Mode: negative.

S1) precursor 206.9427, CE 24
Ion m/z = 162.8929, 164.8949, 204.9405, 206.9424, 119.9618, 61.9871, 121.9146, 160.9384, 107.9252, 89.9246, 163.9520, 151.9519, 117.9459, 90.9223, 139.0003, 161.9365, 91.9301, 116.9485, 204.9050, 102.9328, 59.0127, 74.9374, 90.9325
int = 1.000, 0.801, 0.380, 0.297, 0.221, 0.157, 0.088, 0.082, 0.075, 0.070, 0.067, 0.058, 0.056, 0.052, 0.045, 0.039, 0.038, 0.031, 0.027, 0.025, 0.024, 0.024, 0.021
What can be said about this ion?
Likely inorganic or metal-containing ion. (p = 0.80). RT 15.3 min.

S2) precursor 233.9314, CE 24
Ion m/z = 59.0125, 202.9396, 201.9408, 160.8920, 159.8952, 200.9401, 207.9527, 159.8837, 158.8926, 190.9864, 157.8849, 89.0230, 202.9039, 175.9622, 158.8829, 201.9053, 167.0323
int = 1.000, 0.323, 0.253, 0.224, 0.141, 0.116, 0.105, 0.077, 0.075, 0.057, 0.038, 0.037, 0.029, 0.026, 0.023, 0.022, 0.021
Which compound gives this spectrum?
Likely inorganic or metal-containing ion. (p = 0.80). RT 15.3 min.

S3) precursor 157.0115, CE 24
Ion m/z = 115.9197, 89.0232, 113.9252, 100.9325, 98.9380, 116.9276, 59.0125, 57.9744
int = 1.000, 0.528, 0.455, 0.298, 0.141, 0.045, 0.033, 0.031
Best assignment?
Likely inorganic or metal-containing ion. (p = 0.80) The spectrum may be mixed. RT 15.3 min.

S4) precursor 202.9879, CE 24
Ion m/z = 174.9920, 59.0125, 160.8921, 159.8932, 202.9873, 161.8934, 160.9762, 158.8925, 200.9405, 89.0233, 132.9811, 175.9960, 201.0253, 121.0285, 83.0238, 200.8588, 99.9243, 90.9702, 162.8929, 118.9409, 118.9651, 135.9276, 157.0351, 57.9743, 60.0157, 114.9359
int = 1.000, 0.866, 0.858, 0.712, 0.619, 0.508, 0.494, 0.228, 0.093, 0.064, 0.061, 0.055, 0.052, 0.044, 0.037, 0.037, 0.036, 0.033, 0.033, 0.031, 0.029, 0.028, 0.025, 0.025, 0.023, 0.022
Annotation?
Likely inorganic or metal-containing ion. (p = 0.80). RT 15.3 min.

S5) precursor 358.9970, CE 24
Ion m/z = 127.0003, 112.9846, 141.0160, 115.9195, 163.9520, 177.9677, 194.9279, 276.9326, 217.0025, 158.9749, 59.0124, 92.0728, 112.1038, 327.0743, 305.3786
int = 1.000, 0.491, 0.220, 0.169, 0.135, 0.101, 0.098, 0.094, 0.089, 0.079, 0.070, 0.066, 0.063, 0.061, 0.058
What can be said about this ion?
Probably not a sample metabolite as such: salt cluster ion, C8H9O8F3Na3-. (p = 0.96). RT 15.3 min.

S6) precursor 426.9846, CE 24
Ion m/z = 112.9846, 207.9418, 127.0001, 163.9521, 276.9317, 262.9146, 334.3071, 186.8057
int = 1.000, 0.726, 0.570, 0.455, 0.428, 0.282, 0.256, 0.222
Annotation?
Likely inorganic or metal-containing ion. (p = 0.65). RT 15.3 min.

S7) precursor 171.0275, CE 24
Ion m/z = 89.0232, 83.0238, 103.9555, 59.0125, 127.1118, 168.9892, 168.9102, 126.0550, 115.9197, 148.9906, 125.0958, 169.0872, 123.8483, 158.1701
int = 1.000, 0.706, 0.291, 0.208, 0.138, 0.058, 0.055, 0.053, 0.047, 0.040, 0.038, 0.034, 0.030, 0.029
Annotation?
Not annotated. RT 15.3 min.

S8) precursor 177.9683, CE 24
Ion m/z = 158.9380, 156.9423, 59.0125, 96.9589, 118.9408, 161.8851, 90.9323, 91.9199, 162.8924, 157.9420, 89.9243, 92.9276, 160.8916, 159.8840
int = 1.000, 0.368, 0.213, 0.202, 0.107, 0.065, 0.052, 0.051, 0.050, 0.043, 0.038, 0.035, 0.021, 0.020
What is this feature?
Likely inorganic or metal-containing ion. (p = 0.65). RT 15.3 min.

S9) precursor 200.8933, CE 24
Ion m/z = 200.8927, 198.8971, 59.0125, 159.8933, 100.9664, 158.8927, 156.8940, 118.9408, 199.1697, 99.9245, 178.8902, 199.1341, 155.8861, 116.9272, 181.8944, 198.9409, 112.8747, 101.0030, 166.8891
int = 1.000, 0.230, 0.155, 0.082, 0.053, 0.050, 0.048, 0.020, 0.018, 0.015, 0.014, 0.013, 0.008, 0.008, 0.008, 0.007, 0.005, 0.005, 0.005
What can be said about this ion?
Likely inorganic or metal-containing ion. (p = 0.80). RT 15.3 min.

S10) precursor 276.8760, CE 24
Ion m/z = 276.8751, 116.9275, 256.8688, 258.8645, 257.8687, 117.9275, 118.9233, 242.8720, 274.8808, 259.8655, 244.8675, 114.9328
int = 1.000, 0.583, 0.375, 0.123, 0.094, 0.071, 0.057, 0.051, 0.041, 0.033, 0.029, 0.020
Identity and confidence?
Likely inorganic or metal-containing ion. (p = 0.80). RT 15.3 min.

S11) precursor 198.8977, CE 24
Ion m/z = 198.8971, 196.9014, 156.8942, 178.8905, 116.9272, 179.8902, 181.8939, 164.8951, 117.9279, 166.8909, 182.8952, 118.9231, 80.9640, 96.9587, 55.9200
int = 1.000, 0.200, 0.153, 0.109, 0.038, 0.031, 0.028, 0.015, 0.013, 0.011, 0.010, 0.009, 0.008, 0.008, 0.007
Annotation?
Likely inorganic or metal-containing ion. (p = 0.80). RT 15.3 min.

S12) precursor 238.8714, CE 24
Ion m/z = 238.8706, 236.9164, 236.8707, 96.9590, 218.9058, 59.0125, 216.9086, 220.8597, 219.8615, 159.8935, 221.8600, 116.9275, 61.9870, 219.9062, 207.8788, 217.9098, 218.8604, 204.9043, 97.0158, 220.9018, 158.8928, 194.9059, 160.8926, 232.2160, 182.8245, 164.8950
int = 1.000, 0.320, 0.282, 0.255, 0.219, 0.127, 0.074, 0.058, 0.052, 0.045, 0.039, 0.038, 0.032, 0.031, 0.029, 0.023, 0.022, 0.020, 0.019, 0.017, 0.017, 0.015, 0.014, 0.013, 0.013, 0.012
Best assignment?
Likely inorganic or metal-containing ion. (p = 0.65) The spectrum may be mixed. RT 15.3 min.

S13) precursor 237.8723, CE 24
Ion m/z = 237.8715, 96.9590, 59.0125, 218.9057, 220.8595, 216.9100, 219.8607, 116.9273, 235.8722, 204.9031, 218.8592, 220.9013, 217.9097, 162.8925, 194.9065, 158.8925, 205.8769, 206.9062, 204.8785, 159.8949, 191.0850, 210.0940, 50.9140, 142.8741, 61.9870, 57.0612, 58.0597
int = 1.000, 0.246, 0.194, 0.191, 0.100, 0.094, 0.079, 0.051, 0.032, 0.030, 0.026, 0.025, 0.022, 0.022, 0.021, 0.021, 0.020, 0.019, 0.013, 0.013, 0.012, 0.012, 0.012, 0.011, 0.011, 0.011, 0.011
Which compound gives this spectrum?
Likely inorganic or metal-containing ion. (p = 0.65). RT 15.4 min.

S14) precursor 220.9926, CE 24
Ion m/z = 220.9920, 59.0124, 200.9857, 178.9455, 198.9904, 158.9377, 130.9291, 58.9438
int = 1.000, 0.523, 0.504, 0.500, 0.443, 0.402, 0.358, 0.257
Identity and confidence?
Likely inorganic or metal-containing ion. (p = 0.65). RT 15.4 min.

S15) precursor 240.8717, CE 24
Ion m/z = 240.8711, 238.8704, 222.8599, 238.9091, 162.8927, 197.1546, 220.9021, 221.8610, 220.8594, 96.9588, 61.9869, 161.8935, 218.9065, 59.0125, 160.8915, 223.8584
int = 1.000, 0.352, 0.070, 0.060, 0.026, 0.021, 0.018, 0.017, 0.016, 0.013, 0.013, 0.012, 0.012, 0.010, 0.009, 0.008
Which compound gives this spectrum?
Likely inorganic or metal-containing ion. (p = 0.80). RT 15.4 min.

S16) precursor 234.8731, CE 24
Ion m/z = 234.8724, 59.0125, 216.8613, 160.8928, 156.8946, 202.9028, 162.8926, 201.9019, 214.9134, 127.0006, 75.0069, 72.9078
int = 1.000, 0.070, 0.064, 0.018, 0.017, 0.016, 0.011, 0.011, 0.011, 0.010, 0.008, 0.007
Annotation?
Likely inorganic or metal-containing ion. (p = 0.80). RT 15.4 min.

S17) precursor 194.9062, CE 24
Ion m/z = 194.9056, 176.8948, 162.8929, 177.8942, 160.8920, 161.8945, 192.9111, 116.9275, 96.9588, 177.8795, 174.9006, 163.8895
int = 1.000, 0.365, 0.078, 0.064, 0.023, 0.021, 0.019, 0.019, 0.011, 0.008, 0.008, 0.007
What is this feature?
Likely inorganic or metal-containing ion. (p = 0.80). RT 15.4 min.

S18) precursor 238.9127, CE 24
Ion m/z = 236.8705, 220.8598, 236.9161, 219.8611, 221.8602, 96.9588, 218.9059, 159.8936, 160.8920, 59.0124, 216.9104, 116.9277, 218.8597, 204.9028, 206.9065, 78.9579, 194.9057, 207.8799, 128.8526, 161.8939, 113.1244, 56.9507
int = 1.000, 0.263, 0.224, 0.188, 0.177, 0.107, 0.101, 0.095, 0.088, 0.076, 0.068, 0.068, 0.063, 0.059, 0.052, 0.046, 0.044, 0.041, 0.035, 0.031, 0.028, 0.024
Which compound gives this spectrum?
Likely inorganic or metal-containing ion. (p = 0.80) The spectrum may be mixed. RT 15.4 min.

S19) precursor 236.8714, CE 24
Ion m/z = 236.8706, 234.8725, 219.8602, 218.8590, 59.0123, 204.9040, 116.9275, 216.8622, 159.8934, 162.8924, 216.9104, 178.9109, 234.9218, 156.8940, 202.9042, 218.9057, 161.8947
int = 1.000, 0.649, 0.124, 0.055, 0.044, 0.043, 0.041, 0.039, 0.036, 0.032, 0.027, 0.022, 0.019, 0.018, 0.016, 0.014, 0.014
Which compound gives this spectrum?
Likely inorganic or metal-containing ion. (p = 0.80). RT 15.4 min.

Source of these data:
Species: Homo sapiens
Mass spectrometer: Thermo Q Exactive Orbitrap
Preparation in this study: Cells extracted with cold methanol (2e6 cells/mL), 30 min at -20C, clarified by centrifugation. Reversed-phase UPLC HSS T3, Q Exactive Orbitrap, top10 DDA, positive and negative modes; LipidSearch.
Genotype: IFITM3 overexpression
Strain: K562
Material: cultured cells
Sample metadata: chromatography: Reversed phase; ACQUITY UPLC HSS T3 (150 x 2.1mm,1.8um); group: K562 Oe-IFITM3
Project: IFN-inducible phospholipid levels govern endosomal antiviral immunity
